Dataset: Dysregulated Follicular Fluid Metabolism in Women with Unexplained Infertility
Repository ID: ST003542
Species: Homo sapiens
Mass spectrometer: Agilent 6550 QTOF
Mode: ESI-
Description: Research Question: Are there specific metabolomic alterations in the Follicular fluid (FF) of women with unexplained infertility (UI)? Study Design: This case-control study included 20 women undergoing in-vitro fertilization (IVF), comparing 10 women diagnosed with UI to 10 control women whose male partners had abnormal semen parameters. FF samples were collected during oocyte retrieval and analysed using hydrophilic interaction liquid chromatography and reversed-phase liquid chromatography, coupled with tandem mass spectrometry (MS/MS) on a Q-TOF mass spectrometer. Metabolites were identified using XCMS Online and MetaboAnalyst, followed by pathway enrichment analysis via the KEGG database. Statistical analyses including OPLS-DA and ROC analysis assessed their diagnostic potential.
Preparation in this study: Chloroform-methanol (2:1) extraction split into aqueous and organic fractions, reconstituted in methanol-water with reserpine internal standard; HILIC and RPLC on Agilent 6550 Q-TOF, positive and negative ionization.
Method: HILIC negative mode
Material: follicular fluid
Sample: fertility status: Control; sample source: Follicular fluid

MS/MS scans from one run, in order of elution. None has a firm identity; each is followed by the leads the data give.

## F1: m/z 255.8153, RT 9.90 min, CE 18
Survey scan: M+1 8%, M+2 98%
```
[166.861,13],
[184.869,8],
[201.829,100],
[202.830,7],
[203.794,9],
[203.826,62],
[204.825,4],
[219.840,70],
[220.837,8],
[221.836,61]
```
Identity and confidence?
Reads as inorganic or metal-containing ion.

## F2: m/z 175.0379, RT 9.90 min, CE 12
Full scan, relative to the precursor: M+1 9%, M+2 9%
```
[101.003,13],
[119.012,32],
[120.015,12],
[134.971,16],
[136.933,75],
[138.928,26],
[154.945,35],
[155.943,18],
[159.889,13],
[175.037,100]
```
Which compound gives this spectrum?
Composition C10H7O3-; not identified further. This scan alone may not settle the call. Much of the strong signal is not assigned to this ion.

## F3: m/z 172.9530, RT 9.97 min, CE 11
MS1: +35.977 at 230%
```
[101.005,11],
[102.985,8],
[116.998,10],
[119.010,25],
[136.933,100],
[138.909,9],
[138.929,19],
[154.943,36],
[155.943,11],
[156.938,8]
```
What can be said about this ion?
Reads as inorganic or metal-containing ion.

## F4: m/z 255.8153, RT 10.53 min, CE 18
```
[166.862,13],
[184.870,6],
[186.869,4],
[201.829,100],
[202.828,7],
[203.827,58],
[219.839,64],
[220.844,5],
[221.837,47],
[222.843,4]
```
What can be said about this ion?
Reads as inorganic or metal-containing ion.

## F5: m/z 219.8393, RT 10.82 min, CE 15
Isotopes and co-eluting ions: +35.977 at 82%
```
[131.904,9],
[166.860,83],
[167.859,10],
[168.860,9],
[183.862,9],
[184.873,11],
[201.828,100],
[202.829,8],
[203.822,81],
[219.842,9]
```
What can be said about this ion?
Reads as inorganic or metal-containing ion.

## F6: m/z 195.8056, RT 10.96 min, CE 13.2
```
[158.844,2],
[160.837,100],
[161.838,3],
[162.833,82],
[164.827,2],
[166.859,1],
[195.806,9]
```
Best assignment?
Reads as inorganic or metal-containing ion.

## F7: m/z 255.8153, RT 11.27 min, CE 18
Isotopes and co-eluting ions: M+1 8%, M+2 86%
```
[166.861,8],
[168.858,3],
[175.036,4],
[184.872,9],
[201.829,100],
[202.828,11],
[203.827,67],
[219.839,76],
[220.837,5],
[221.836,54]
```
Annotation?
Reads as inorganic or metal-containing ion.

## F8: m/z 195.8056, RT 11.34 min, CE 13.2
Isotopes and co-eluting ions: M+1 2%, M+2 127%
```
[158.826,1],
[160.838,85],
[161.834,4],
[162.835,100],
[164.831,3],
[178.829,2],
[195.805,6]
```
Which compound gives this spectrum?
Reads as inorganic or metal-containing ion.

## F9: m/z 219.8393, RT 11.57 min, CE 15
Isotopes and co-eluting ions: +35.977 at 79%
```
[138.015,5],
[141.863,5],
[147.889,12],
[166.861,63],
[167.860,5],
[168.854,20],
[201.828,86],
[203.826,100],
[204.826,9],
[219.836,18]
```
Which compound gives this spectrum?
Reads as inorganic or metal-containing ion.

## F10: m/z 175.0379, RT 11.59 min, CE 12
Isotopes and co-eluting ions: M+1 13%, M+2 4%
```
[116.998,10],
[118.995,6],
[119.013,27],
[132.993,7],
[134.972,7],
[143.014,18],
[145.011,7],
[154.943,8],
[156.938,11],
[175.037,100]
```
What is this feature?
Composition C10H7O3-; not identified further. This scan alone may not settle the call.

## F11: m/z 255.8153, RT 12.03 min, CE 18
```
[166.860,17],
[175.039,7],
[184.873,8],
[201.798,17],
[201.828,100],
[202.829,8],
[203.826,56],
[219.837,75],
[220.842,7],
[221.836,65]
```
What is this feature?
Reads as inorganic or metal-containing ion.

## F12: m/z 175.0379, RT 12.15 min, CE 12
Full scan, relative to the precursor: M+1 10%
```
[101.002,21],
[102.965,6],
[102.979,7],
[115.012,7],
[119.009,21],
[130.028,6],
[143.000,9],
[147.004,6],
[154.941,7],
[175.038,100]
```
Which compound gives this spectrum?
Tentative composition C10H7O3-. This scan alone may not settle the call.

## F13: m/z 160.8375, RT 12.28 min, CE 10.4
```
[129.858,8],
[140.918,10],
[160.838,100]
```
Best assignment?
Reads as inorganic or metal-containing ion. This scan alone may not settle the call.

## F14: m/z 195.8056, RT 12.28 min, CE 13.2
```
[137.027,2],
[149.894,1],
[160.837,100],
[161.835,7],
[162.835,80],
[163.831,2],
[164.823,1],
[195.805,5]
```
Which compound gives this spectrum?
Reads as inorganic or metal-containing ion.

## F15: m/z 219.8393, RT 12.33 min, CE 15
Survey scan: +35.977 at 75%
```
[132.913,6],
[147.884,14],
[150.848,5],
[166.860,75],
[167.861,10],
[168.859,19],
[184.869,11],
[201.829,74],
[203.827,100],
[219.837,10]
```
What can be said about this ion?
Reads as inorganic or metal-containing ion.
